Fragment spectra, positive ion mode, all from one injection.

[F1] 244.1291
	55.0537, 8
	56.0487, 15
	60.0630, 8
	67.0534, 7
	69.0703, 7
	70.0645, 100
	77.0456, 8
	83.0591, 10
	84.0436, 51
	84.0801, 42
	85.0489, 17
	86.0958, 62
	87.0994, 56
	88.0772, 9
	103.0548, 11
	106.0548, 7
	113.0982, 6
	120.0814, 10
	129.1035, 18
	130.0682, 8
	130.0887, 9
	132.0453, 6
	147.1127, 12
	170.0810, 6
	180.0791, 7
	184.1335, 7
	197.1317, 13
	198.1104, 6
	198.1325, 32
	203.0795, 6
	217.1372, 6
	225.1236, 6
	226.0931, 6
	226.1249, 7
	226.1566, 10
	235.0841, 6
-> [M+H]+ of C10H17N3O4; a weak lead is Pro-Gln, NC(=O)CCC(NC(=O)C1CCCN1)C(=O)O or something close to it. This scan alone may not settle the call. Elutes at 387 s.
Candidates for C10H17N3O4 [M+H]+, with the chance of each: Pro-Gln, NC(=O)CCC(NC(=O)C1CCCN1)C(=O)O (0.68); none of these (0.32)
Annotated peaks: 55.0537 C4H7+ (loss of C6H11N3O4); 56.0487 C3H6N+ (loss of C7H12N2O4); 67.0534 C5H7+ (loss of C5H11N3O4); 69.0703 C5H9+ (loss of C5H9N3O4); 70.0645 C4H8N+ (loss of C6H10N2O4); 84.0436 C4H6NO+ (loss of C6H12N2O3); 84.0801 C5H10N+ (loss of C5H8N2O4); 86.0958 C5H12N+ (loss of C5H6N2O4); 103.0548 C8H7+ (loss of C2H11N3O4); 120.0814 C8H10N+ (loss of C2H8N2O4); 132.0453 C8H6NO+ (loss of C2H12N2O3); 147.1127 C6H15N2O2+ (loss of C4H3NO2); 170.0810 C8H12NO3+ (loss of C2H6N2O)

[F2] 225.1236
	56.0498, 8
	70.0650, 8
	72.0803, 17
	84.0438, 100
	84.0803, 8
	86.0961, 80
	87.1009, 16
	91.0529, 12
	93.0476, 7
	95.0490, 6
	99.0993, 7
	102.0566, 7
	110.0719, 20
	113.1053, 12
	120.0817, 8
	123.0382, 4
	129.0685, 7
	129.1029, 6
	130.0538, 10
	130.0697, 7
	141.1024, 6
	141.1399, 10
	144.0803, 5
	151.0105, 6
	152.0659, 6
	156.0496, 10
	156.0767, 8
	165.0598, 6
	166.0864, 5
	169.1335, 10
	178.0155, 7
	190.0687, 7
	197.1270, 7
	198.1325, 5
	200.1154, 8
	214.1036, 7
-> Best ion formula, uncertain: C11H17N2O3+. Elutes at 389 s.
Annotated peaks: 56.0498 C3H6N+ (loss of C8H11NO3); 70.0650 C4H8N+ (loss of C7H9NO3); 72.0803 C4H10N+ (loss of C7H7NO3); 84.0438 C4H6NO+ (loss of C7H11NO2); 84.0803 C5H10N+ (loss of C6H7NO3); 86.0961 C5H12N+ (loss of C6H5NO3); 95.0490 C6H7O+ (loss of C5H10N2O2); 120.0817 C8H10N+ (loss of C3H7NO3); 129.1029 C6H13N2O+ (loss of C5H4O2); 141.1024 C7H13N2O+ (loss of C4H4O2); 144.0803 C10H10N+ (loss of CH7NO3); 166.0864 C9H12NO2+ (loss of C2H5NO); 169.1335 C9H17N2O+ (loss of C2O2)

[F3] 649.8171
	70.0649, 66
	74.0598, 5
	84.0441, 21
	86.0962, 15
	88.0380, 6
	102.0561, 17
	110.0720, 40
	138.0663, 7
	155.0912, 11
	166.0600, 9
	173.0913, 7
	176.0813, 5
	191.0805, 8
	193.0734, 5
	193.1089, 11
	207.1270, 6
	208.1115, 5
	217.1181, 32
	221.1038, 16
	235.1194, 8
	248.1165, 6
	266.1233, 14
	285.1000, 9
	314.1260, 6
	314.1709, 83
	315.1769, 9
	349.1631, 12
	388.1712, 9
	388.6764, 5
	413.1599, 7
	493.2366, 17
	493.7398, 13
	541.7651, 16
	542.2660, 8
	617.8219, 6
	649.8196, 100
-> Fragments with one fitting formula: 138.0663 C6H8N3O+, 86.0962 C5H12N+, 84.0441 C4H6NO+, 74.0598 C3H8NO+, 70.0649 C4H8N+. Commonly read as 86.0962 (leucine or isoleucine immonium), 84.0441 (glutamate or glutamine fragment), 70.0649 (proline immonium), though other structures fit. Elutes at 388 s.

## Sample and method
Organism: Pseudomonas aeruginosa
Instrument: timsTOF Pro
Time: grown to OD600 about 2
Extract: methanol
Method: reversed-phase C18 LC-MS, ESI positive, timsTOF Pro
Strain: isolate F2059
Material: bacterial cell pellet
Medium: LB medium
Study: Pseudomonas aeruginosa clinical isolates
